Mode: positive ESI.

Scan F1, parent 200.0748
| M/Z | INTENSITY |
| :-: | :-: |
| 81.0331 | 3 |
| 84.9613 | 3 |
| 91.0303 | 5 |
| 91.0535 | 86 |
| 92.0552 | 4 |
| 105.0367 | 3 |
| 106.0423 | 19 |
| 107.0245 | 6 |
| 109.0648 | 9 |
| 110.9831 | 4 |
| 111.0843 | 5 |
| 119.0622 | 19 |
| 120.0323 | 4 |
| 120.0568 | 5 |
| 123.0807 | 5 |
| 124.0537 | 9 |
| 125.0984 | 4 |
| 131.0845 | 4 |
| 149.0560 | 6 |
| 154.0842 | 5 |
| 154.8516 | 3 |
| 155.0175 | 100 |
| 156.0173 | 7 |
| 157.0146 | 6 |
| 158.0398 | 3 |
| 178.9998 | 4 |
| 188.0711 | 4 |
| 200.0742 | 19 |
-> Neutral losses: C2H7N to 155.0175. Ion formula C9H14NO2S+; adduct and structure open. A better scan would help confirm this. tR 205 s.

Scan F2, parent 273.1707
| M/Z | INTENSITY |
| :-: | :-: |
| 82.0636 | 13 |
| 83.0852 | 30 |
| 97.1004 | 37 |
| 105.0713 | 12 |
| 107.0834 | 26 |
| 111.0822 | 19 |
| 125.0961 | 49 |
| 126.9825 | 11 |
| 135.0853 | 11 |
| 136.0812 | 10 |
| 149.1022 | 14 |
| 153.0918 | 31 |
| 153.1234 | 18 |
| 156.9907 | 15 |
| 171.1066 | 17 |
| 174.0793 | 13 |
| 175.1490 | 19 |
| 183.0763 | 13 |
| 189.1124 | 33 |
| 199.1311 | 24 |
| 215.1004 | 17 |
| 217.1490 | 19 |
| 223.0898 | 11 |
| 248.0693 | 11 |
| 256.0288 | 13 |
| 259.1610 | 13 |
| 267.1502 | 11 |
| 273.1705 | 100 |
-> Assigned ions: 189.1124 C9H17O4+, 175.1490 C13H19+, 153.0918 C9H13O2+, 125.0961 C8H13O+, 83.0852 C6H11+. Best ion formula, uncertain: C14H25O5+. tR 206 s.

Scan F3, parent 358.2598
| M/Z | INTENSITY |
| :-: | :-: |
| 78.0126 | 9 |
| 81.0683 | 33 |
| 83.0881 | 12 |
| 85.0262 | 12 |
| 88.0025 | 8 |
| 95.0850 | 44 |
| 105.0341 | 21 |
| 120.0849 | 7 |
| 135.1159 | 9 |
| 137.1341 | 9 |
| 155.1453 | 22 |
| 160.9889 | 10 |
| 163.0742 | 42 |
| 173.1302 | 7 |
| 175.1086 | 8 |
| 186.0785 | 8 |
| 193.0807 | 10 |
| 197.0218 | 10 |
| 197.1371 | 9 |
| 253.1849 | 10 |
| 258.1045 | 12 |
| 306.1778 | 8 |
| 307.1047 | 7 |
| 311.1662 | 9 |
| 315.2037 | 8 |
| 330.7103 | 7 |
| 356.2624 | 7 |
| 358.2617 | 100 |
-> Best ion formula, uncertain: C19H36NO5+. A better scan would help confirm this. tR 208 s.

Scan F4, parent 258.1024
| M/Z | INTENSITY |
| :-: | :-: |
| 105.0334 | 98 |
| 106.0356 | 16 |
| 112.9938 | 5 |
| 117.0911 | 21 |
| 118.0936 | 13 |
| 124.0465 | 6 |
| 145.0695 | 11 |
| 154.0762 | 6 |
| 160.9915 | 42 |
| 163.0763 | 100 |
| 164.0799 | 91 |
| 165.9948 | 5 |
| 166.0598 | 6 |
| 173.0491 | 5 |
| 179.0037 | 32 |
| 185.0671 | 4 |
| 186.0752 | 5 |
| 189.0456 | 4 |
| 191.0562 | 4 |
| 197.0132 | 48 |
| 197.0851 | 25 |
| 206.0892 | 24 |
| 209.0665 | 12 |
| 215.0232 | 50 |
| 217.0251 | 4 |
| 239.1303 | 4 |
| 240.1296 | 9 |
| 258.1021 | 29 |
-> Likely calcium adduct ion: CaC10H20NO4+. Estimated probability 0.52. tR 214 s.

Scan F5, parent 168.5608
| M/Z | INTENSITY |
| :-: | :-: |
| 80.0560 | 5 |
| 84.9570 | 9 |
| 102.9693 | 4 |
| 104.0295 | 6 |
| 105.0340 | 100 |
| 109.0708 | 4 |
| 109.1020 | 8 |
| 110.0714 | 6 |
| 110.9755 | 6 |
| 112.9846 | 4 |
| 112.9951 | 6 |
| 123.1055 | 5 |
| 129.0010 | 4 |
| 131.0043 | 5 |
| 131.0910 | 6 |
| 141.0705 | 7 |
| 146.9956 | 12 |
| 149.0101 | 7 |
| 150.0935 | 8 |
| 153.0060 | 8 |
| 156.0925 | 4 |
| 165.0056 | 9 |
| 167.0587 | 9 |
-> Formula: undetermined. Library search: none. tR 215 s.

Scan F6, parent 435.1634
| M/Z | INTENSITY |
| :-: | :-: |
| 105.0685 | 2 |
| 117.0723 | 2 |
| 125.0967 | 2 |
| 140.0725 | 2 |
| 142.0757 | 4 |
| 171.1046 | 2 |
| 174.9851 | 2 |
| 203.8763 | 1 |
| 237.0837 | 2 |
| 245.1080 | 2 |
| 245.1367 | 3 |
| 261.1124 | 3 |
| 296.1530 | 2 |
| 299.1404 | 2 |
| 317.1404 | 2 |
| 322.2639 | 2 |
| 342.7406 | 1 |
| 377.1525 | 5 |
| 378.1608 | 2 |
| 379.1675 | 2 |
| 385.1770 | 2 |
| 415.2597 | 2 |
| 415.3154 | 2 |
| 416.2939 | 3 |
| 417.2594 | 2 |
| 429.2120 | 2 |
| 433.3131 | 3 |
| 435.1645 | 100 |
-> Best ion formula, uncertain: C20H28NaO9+. This ion alone may not settle the call. tR 216 s.

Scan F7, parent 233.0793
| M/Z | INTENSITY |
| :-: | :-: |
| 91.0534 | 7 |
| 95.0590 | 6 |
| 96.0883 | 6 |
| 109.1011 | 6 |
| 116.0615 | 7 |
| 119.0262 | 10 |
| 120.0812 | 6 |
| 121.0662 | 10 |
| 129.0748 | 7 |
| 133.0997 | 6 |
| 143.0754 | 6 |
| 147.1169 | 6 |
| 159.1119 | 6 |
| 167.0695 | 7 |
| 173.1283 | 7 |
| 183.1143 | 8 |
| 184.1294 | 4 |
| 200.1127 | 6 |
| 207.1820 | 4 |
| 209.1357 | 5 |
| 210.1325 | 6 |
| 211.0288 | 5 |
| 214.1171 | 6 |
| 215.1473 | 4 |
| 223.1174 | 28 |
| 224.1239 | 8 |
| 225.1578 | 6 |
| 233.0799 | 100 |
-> Fragments with one fitting formula: 109.1011 C8H13+. Formula: undetermined. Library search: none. tR 217 s.

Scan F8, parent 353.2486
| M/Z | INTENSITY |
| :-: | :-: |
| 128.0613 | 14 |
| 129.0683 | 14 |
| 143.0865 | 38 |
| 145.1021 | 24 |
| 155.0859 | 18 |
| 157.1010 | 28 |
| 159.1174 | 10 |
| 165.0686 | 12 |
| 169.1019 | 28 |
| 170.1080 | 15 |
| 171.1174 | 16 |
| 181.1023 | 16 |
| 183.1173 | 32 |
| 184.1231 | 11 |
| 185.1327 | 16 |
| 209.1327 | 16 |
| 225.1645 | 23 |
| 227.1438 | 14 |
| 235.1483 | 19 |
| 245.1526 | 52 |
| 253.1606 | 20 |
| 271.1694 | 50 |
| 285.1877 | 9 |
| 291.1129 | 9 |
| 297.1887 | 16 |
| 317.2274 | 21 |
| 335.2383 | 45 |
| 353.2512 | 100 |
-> Neutral losses: H2O to 335.2383, 2 H2O to 317.2274. Fragments with one fitting formula: 169.1019 C13H13+, 157.1010 C12H13+, 143.0865 C11H11+. Formula: undetermined. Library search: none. tR 220 s.

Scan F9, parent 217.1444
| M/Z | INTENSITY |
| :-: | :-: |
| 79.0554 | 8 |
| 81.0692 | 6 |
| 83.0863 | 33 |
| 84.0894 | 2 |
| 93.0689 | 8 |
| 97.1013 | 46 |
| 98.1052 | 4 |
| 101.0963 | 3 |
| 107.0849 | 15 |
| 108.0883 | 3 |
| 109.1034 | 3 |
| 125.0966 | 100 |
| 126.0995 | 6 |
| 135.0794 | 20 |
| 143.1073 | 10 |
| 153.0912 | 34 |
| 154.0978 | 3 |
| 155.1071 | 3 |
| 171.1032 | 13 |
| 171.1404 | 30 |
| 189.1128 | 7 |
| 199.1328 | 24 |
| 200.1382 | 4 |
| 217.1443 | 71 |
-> Neutral losses: H2O to 199.1328, C2H6O to 171.1032. Assigned ions: 153.0912 C9H13O2+, 125.0966 C8H13O+, 97.1013 C7H13+. Tentatively azelaic acid monoethyl ester, CCOC(=O)CCCCCCCC(=O)O (C11H20O4, [M+H]+). Estimated probability 0.54. tR 220 s.
Possible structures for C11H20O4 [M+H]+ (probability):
- azelaic acid monoethyl ester, CCOC(=O)CCCCCCCC(=O)O 0.54
- Undecanedioic acid, O=C(O)CCCCCCCCCC(=O)O 0.03
- none of these 0.43

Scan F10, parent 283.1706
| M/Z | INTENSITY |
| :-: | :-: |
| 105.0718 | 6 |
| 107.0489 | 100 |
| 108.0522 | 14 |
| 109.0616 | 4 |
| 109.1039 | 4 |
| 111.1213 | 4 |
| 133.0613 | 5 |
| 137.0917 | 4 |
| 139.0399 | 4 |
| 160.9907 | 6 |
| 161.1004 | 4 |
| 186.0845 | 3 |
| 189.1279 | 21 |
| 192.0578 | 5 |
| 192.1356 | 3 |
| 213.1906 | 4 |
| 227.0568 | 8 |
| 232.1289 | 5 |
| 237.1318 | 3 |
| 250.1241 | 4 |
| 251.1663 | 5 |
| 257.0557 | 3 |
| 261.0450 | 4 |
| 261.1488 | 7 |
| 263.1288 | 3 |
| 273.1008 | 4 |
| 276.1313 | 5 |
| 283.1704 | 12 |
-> Fragments: 189.1279 C13H17O+, 107.0489 C7H7O+. C19H23O2+; most likely C19H22O2 as [M+H]+. No structure assigned. Estimated probability 0.75. tR 221 s.

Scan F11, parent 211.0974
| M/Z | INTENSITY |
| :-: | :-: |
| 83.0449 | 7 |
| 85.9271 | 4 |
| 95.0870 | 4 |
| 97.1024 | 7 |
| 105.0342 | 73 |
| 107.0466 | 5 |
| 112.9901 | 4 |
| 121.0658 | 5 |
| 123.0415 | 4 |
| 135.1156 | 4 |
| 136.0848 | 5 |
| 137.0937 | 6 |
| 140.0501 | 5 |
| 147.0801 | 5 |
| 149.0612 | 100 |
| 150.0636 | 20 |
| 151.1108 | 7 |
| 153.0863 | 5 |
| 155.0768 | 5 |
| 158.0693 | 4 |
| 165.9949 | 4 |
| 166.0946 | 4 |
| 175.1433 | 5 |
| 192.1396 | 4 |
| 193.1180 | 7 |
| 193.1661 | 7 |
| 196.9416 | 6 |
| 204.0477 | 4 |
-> Ion formula C11H15O4+; adduct and structure open. A better scan would help confirm this. Some main peaks are unassigned, so the spectrum may be mixed. tR 223 s.

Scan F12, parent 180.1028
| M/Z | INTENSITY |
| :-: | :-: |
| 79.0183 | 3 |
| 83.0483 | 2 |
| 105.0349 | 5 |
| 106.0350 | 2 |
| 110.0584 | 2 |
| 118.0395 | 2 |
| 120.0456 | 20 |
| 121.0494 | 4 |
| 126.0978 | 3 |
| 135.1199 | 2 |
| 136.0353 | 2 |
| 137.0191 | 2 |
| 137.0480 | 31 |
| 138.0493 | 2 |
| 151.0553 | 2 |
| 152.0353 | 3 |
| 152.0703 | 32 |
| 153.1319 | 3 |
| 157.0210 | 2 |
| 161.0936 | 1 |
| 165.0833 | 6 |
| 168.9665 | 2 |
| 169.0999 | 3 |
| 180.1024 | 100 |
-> Neutral losses: C2H4 to 152.0703. C10H14NO2+; most likely C10H13NO2 as [M+H]+. No structure assigned. Likely class: Benzene and substituted derivatives. A better scan would help confirm this. Estimated probability 0.90. tR 224 s.
Possible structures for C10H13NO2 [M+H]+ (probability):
- ethyl 4-(methylamino)benzoate, CCOC(=O)c1ccc(NC)cc1 0.36
- none of these 0.64

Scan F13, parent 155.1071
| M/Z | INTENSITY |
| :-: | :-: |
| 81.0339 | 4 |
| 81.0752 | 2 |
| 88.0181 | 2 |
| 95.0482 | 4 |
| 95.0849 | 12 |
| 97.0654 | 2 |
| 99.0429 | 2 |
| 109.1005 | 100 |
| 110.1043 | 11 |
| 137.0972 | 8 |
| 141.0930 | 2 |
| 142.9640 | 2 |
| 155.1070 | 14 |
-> Neutral losses: CH2O2 to 109.1005, C2H4O2 to 95.0849. C9H15O2+; most likely C9H14O2 as [M+H]+. No structure assigned. A better scan would help confirm this. Estimated probability 0.91. tR 225 s.
Possible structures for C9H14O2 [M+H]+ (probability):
- 4-methyl-2-propan-2-yl-2,3-dihydropyran-6-one, CC1=CC(=O)OC(C(C)C)C1 0.34
- 2-nonen-4-olide, CCCCCC1C=CC(=O)O1 0.14
- 2-butan-2-yl-2,3-dihydropyran-6-one, CCC(C)C1CC=CC(=O)O1 0.03
- 2-butyl-3-methyl-2H-furan-5-one, CCCCC1OC(=O)C=C1C 0.03
- 2-(3-methylcyclohexen-1-yl)acetic acid, CC1C=C(CC(=O)O)CCC1 0.03
- none of these 0.43

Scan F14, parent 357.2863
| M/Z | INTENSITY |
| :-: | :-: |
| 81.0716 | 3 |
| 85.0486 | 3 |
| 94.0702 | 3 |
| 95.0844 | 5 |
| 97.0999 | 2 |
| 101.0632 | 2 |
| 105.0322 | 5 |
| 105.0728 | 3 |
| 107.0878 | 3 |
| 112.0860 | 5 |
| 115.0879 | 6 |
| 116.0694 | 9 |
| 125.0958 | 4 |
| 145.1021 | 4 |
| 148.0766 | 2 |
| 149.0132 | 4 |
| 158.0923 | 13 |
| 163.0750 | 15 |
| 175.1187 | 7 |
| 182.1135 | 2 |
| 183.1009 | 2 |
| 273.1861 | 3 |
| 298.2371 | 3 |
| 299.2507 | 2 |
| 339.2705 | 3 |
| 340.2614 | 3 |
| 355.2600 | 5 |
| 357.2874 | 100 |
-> Fragment formulas: 175.1187 C6H15N4O2+, 163.0750 C10H11O2+, 158.0923 C6H12N3O2+. Best ion formula, uncertain: C18H37N4O3+. tR 225 s.

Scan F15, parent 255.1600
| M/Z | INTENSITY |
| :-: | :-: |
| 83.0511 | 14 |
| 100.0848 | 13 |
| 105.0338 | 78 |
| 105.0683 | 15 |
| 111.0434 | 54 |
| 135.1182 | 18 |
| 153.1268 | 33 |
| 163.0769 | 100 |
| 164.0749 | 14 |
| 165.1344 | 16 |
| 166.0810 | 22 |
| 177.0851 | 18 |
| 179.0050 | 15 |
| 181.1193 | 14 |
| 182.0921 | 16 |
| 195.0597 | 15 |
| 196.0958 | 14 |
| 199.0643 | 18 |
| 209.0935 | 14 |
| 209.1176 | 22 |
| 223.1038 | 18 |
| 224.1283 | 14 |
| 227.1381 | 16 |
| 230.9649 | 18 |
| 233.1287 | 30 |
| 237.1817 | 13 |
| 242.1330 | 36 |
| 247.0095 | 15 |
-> Neutral losses: C2H6O to 209.1176. Fragments: 209.1176 C12H17O3+, 153.1268 C10H17O+, 111.0434 C6H7O2+, 105.0338 C7H5O+. Best ion formula, uncertain: C14H23O4+. Some main peaks are unassigned, so the spectrum may be mixed. tR 227 s.

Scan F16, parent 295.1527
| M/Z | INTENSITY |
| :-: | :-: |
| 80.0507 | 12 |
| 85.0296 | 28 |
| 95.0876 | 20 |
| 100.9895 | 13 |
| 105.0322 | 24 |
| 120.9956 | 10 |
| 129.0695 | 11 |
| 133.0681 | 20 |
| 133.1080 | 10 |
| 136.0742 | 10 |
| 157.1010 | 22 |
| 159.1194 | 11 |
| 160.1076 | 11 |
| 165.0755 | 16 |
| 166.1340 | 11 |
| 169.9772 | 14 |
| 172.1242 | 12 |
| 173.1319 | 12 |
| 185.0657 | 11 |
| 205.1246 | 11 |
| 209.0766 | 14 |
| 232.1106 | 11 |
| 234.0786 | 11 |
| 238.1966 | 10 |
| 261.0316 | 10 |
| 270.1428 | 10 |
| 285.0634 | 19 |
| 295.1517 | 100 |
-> Ion formula C14H24NaO5+; adduct and structure open. This ion alone may not settle the call. tR 228 s.

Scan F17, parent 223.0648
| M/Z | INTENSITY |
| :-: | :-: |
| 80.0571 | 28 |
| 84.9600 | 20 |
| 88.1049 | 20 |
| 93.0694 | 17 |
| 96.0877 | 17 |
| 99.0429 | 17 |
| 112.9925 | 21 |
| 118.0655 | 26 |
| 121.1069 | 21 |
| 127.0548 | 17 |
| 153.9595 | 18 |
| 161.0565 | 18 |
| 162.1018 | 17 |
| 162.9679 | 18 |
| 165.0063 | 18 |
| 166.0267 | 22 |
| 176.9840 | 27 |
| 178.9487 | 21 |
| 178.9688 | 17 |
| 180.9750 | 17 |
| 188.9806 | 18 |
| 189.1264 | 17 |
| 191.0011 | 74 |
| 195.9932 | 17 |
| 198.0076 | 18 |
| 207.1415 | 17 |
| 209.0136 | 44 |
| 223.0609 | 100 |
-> Fragments with one fitting formula: 127.0548 C10H7+, 118.0655 C8H8N+. Formula: undetermined. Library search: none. tR 228 s.

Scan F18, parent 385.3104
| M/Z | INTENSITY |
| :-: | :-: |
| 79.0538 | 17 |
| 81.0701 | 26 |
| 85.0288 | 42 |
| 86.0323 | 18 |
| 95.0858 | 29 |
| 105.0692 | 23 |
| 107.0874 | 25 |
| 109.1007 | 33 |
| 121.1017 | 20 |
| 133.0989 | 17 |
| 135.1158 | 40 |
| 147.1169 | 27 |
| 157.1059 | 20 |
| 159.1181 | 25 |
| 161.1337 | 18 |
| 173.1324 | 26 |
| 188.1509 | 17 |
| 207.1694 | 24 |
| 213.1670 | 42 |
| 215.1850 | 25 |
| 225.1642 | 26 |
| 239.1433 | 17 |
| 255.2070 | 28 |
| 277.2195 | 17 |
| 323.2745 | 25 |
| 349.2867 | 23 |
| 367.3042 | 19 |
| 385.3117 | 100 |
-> Ion formula C26H41O2+; adduct and structure open. A better scan would help confirm this. tR 229 s.

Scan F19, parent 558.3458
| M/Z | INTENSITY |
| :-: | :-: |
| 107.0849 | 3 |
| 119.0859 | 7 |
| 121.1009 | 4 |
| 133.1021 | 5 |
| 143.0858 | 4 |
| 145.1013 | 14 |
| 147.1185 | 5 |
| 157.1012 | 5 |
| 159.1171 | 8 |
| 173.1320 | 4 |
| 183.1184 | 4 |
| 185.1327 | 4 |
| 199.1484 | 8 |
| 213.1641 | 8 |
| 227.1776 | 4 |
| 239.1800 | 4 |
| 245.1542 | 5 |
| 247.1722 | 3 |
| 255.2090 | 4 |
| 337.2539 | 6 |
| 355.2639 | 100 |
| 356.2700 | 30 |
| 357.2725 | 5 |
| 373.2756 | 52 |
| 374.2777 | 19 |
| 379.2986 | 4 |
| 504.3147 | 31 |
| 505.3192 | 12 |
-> Neutral losses: 3 H2O to 504.3147, C8H13NO5 to 355.2639. Best ion formula, uncertain: C29H52NO7S+. A better scan would help confirm this. tR 229 s.

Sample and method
Species: Homo sapiens
Mass spectrometer: maXis
Preparation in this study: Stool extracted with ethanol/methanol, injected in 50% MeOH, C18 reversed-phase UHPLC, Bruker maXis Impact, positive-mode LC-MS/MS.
Extract: ethanol extraction
Material: stool
Clinical group: rotavirus vaccine non-responder
Recent antibiotic use: <1 week
Project: CMI - UVA Fecal Metabolomics 10.11.2018
